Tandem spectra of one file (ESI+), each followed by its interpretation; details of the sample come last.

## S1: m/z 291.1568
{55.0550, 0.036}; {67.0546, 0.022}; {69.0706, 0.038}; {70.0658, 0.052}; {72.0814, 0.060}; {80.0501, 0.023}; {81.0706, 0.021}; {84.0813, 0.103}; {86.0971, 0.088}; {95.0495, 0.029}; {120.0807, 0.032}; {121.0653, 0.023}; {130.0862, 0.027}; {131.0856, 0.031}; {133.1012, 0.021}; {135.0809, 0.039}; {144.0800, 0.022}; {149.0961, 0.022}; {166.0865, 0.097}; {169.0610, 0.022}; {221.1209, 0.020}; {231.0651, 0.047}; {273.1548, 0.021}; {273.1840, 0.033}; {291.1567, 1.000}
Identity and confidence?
Fragments with one fitting formula: 149.0961 C10H13O+, 135.0809 C9H11O+, 133.1012 C10H13+, 130.0862 C6H12NO2+, 121.0653 C8H9O+, 120.0807 C8H10N+, 95.0495 C6H7O+, 86.0971 C5H12N+, 84.0813 C5H10N+, 81.0706 C6H9+, 80.0501 C5H6N+, 72.0814 C4H10N+, 70.0658 C4H8N+, 69.0706 C5H9+, 67.0546 C5H7+. Often a marker: 120.0807 (phenylalanine immonium), 86.0971 (leucine or isoleucine immonium), 84.0813 (lysine or pipecolate immonium); isomers are possible. Observed at 3.2 min.

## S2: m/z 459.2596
{70.0658, 0.375} C4H8N+; {72.0815, 0.250} C4H10N+; {74.0607, 0.089} C3H8NO+; {84.0449, 0.072} C4H6NO+; {84.0770, 0.060}; {84.0813, 0.412} C5H10N+; {86.0970, 0.641} C5H12N+; {101.0715, 0.109} C4H9N2O+; {116.0710, 0.280} C5H10NO2+; {120.0813, 0.147} C8H10N+; {129.1020, 0.084} C6H13N2O+; {130.0857, 0.094} C6H12NO2+; {187.1440, 0.089} C9H19N2O2+; {239.9015, 0.066}; {255.0649, 0.234} C15H11O4+; {272.1753, 0.314} C16H22N3O+; {300.1709, 1.000} C17H22N3O2+; {301.1751, 0.091}; {344.1968, 0.844} C19H26N3O3+; {345.2003, 0.091}; {416.9340, 0.076}; {424.2240, 0.077} C24H30N3O4+ (H2O + NH3 lost); {459.2598, 0.567} C24H35N4O5+ (precursor)
Annotation?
Ion formula probably C24H35N4O5+. This spectrum alone may not be enough to confirm it. Estimated probability 0.76. Observed at 3.2 min.
Structure candidates for C24H34N4O5 [M+H]+, most likely first: 16% CC(C)C(N)C(=O)N1CCCC1C(=O)N1CCCC1C(=O)NC(Cc1ccccc1)C(=O)O (in silico); 84% none of these

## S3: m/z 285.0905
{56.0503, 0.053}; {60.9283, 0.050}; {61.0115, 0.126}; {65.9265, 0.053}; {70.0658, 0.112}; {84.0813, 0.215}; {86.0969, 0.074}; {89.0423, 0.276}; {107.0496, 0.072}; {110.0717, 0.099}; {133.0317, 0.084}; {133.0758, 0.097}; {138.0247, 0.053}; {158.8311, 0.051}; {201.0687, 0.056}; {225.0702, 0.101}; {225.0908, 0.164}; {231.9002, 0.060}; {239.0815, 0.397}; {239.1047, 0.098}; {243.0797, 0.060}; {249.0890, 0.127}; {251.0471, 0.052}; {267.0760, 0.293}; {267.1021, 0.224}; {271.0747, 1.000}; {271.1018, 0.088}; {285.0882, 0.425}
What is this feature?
Mass differences fit C2H4O2 to 225.0702. Fragments with one fitting formula: 133.0758 C8H9N2+, 107.0496 C7H7O+, 86.0969 C5H12N+, 84.0813 C5H10N+, 70.0658 C4H8N+. Often a marker: 84.0813 (lysine or pipecolate immonium); isomers are possible. Observed at 3.2 min.

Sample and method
Source: Rattus norvegicus
Instrument: Q Exactive
Preparation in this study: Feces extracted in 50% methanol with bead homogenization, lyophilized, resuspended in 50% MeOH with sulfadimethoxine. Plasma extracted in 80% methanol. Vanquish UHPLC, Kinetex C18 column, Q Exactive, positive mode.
Run details: latitude and longitude as deposited: 42.06 N, 87.67 W; method: C18 reverse phase, positive mode, Q Exactive; treatment: control diet; material: feces; strain: Sprague Dawley; extract: methanol-water methanol-water (1:1); time: time point 1
Data set: ONR Primary - Stool and Plasma
